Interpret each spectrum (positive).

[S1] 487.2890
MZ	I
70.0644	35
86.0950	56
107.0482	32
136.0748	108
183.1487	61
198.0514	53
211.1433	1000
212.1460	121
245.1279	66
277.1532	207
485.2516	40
Tentative composition C26H39N4O5+. Another ion of the same compound would help confirm this. (p = 0.86). Observed at 3.7 min.
Peaks: 277.1532: C15H21N2O3+; 245.1279: C14H17N2O2+; 211.1433: C11H19N2O2+; 183.1487: C10H19N2O+; 136.0748: C8H10NO+; 86.0950: C5H12N+

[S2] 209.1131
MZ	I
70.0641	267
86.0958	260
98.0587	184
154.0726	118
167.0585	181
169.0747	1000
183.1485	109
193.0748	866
Low-mass fragments fit 70.0641 C4H8N+. Possible markers: 70.0641 (proline immonium). Formula: undetermined. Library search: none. Observed at 7.8 min.

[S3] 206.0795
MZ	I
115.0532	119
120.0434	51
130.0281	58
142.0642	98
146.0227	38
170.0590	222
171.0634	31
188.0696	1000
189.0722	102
Ion formula C11H12NO3+; adduct and structure open. This scan alone may not settle the call. (p = 0.98). Observed at 5.8 min.
Peaks: 188.0696: C11H10NO2+ (H2O lost); 170.0590: C11H8NO+ (2 H2O lost); 142.0642: C10H8N+ (CH2O2 + H2O lost); 120.0434: C7H6NO+ (C4H6O2 lost); 115.0532: C9H7+ (C2H5NO3 lost)

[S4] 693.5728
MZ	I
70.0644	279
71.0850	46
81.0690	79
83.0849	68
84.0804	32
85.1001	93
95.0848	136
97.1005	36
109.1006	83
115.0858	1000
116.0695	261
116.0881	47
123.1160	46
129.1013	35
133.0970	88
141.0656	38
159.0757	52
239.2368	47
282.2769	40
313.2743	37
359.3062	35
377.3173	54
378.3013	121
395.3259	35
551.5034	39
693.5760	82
Ion C41H77N2O6+, likely [M+H]+ of C41H76N2O6; structure open. (p = 0.90). Observed at 22.1 min.
Peaks: 693.5760: C41H77N2O6+ (precursor); 239.2368: C16H31O+; 159.0757: C6H11N2O3+; 133.0970: C5H13N2O2+; 123.1160: C9H15+; 116.0695: C5H10NO2+; 115.0858: C5H11N2O+; 109.1006: C8H13+; 95.0848: C7H11+; 85.1001: C6H13+; 83.0849: C6H11+; 81.0690: C6H9+; 71.0850: C5H11+; 70.0644: C4H8N+

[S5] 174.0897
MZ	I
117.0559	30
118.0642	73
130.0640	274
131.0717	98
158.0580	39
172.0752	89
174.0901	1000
Ion C11H12NO+, likely [M+H]+ of C11H11NO; structure open. This scan alone may not settle the call. (p = 0.78). Observed at 3.5 min.
Peaks: 174.0901: C11H12NO+ (precursor); 158.0580: C10H8NO+ (CH4 lost); 130.0640: C9H8N+ (C2H4O lost); 118.0642: C8H8N+ (C3H4O lost)

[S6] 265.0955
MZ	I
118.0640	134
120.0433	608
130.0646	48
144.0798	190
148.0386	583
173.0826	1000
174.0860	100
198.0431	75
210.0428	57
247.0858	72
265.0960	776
Ion C16H13N2O2+, likely [M+H]+ of C16H12N2O2; structure open. (p = 0.88). Observed at 7.8 min.
Peaks: 265.0960: C16H13N2O2+ (precursor); 247.0858: C16H11N2O+ (H2O lost); 148.0386: C8H6NO2+ (C8H7N lost); 144.0798: C10H10N+ (C6H3NO2 lost); 130.0646: C9H8N+ (C7H5NO2 lost); 120.0433: C7H6NO+ (C9H7NO lost); 118.0640: C8H8N+ (C8H5NO2 lost)
Candidates for C16H12N2O2 [M+H]+, with the chance of each: O=C1Nc2ccccc2C(=O)N2c3ccccc3CC12 (0.09); 4-methyl-3-[(2S)-3-oxo-4H-1,4-benzoxazin-2-yl]benzonitrile, Cc1ccc(C#N)cc1C1Oc2ccccc2NC1=O (0.03); not listed (0.88)

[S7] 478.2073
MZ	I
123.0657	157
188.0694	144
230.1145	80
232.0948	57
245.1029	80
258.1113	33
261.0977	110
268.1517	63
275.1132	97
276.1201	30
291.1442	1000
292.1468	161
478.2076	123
Tentative formulas, best first: C21H36NO9S+ 0.12. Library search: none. Observed at 6.5 min.

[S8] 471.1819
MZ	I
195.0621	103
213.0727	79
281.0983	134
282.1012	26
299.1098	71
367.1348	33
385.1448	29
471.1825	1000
[M+Na]+ of C20H32O11, probably CC(O)CC(=O)OC(C)CC(=O)OC(C)CC(=O)OC(C)CC(=O)OC(C)CC(=O)O. Class: Carboxylic acids and derivatives. (p = 0.78). Observed at 7.5 min.
Candidates for C20H32O11 [M+Na]+, with the chance of each: CC(O)CC(=O)OC(C)CC(=O)OC(C)CC(=O)OC(C)CC(=O)OC(C)CC(=O)O (0.78); not listed (0.22)

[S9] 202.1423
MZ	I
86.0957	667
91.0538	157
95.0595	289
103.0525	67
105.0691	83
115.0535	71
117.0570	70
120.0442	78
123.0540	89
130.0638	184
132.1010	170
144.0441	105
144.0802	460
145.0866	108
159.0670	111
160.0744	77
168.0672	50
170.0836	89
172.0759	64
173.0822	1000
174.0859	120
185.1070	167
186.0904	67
Ion formula C10H20NO3+; adduct and structure open. This scan alone may not settle the call. Some main peaks are unassigned, so the spectrum may be mixed. Observed at 5.5 min.

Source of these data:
Species: Burkholderia
Instrument: impact
Extract: ethyl acetate
Time: 48 h
Medium: LB
Dataset: Burkholderia trimethoprim LB
Keywords: Burkholderia, Trimethoprim
